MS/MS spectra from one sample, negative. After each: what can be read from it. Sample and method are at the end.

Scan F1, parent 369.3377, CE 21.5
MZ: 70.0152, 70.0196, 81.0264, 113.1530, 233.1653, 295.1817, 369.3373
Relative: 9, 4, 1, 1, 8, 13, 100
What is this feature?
Ion formula C23H45O3-; adduct and structure open. A better scan would help confirm this. The spectrum may be mixed. tR 11.6 min.

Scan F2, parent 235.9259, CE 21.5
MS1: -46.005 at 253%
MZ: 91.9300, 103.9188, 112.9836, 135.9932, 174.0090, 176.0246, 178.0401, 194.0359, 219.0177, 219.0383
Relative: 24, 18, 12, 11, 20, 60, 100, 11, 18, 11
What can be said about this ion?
Likely inorganic or metal-containing ion. A better scan would help confirm this. (p = 0.78). tR 11.6 min.

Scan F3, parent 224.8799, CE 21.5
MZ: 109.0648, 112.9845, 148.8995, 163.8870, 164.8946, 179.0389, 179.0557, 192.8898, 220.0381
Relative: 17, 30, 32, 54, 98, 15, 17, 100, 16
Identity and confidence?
Likely inorganic or metal-containing ion. (p = 0.80). tR 11.6 min.

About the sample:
Source: Solanum lycopersicum
Mass spectrometer: Thermo Q Exactive Plus Orbitrap
Strain: Moneymaker
Method: C30 reversed phase, negative mode
Extract: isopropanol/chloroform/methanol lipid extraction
Treatment: control (no waterlogging)
Material: roots
Data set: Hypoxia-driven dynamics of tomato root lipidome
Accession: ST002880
